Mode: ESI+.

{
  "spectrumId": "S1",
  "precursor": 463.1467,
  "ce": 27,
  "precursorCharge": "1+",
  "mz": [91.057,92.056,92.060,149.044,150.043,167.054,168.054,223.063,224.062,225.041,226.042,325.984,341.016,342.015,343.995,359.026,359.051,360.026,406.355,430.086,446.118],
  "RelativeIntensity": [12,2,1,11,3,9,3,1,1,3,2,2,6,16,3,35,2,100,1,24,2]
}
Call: Reads as siloxane background ion. (p = 0.95). Retention 6.2 min.

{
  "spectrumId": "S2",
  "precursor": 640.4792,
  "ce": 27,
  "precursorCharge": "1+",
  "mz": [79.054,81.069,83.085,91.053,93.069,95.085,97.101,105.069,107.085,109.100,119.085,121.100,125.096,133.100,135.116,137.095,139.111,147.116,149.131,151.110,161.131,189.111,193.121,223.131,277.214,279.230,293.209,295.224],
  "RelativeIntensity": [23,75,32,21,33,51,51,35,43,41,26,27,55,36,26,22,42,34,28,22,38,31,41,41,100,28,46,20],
  "annotation": ["C6H7+","C6H9+","C6H11+","C7H7+","C7H9+","C7H11+","C7H13+","C8H9+","C8H11+","C8H13+","C9H11+","C9H13+","C8H13O+","C10H13+","C10H15+","C9H13O+","C9H15O+","C11H15+","C11H17+","C10H15O+","C12H17+","C9H17O4+","C12H17O2+","C13H19O3+","C18H29O2+","C18H31O2+","C18H29O3+",""]
}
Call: Ion C36H66NO8+, likely [M+NH4]+ of C36H62O8; structure open. (p = 0.73). Retention 6.2 min.

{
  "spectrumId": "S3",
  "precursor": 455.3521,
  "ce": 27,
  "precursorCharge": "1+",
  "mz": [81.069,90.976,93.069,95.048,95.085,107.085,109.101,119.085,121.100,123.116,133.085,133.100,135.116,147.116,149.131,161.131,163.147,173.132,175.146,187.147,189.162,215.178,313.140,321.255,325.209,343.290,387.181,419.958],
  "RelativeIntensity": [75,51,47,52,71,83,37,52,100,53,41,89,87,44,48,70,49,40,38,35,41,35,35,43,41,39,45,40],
  "annotation": ["C6H9+","","C7H9+","C6H7O+","C7H11+","C8H11+","C8H13+","C9H11+","C9H13+","C9H15+","","C10H13+","C10H15+","C11H15+","C11H17+","C12H17+","C12H19+","C13H17+","C13H19+","C14H19+","C14H21+","C16H23+","","C24H33+ loss of C6H14O3","","","",""]
}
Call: Ion C30H47O3+, likely [M+H]+ of C30H46O3; structure open. (p = 0.82). Retention 6.2 min.
Candidates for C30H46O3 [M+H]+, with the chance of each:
- C#CCCCCOC(=O)CCC(C)C1CCC2C3CC=C4CC(O)CCC4(C)C3CCC12C (in silico) (0.06)
- Betulonic acid, C=C(C)C1CCC2(C(=O)O)CCC3(C)C(CCC4C5(C)CCC(=O)C(C)(C)C5CCC43C)C12 (0.05)
- something else (0.89)

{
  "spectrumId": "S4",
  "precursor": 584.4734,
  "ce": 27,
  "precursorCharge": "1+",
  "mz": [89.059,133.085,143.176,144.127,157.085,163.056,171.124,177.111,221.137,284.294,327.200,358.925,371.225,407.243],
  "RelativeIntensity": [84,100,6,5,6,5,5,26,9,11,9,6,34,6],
  "annotation": ["C4H9O2+","C6H13O3+","","","C8H13O3+","","","C8H17O4+","C10H21O5+","C18H38NO+","C14H31O8+","","C16H35O9+",""]
}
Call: Tentatively CCCCCCCCCCCCCCOCCOCCOCCOCCOCCOCCOCCOCCO or a related isomer (C30H62O9, [M+NH4]+). (p = 0.59). Retention 6.2 min.
Candidates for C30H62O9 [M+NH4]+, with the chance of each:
- CCCCCCCCCCCCCCOCCOCCOCCOCCOCCOCCOCCOCCO (0.59)
- something else (0.41)

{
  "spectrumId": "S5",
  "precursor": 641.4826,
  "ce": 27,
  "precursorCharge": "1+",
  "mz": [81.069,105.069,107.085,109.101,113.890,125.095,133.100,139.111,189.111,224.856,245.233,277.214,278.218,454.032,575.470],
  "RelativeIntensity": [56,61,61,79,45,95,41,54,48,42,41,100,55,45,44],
  "annotation": ["C6H9+","C8H9+","C8H11+","C8H13+","","C8H13O+","C10H13+","C9H15O+","C9H17O4+","","","C18H29O2+","","",""]
}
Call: Ion formula probably C33H69O11+. This ion alone may not settle the call. (p = 0.50). Retention 6.2 min.

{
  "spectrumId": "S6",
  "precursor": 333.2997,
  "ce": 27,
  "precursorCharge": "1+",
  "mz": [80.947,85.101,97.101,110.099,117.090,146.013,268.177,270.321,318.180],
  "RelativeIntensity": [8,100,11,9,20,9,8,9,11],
  "annotation": ["","C6H13+","C7H13+","","C6H13O2+","","","",""]
}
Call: Ion C19H41O4+, likely [M+H]+ of C19H40O4; structure open. (p = 0.75). Retention 6.2 min.
Candidates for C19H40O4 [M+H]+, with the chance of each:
- 1-[1-(1-decoxypropan-2-yloxy)propan-2-yloxy]propan-2-ol, CCCCCCCCCCOCC(C)OCC(C)OCC(C)O (0.07)
- 2-[2-(2-tridecoxyethoxy)ethoxy]ethanol, CCCCCCCCCCCCCOCCOCCOCCO (0.03)
- something else (0.90)

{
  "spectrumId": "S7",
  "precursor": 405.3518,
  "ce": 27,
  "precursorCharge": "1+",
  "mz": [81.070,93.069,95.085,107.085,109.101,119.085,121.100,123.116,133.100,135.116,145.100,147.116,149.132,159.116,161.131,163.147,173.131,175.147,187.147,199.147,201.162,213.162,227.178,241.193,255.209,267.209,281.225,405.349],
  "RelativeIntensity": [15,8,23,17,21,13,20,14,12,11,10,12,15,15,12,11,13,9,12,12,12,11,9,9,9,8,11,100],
  "annotation": ["C6H9+","C7H9+","C7H11+","C8H11+","C8H13+","C9H11+","C9H13+","C9H15+","C10H13+","C10H15+","C11H13+","C11H15+","C11H17+","C12H15+","C12H17+","C12H19+","C13H17+","C13H19+","C14H19+","C15H19+","C15H21+","C16H21+ loss of C14H24","C17H23+ loss of C13H22","C18H25+ loss of C12H20","C19H27+ loss of C11H18","C20H27+ loss of C10H18","C21H29+ loss of C9H16","C30H45+ (precursor)"]
}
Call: The ion is C30H45+. A better scan would help confirm this. (p = 0.96). Retention 6.2 min.

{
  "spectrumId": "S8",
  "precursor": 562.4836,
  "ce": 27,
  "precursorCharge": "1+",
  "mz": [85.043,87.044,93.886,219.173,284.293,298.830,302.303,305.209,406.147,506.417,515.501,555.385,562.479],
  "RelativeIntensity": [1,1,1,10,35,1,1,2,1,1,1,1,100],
  "annotation": ["","","","C15H23O+","C18H38NO+","","","C19H29O3+","","","","","C35H64NO4+ (precursor)"]
}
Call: Ion formula probably C35H64NO4+. A better scan would help confirm this. (p = 0.85). Retention 6.2 min.

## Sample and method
Source: Helicoverpa armigera
Mass spectrometer: Thermo Fusion Tribrid Orbitrap
Study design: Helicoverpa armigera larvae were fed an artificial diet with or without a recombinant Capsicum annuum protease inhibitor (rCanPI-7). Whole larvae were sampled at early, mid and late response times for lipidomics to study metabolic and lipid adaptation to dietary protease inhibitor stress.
Sample: material: whole larvae; medium: artificial diet; time: late response (48 h); method: positive mode; treatment: artificial diet (control)
Dataset: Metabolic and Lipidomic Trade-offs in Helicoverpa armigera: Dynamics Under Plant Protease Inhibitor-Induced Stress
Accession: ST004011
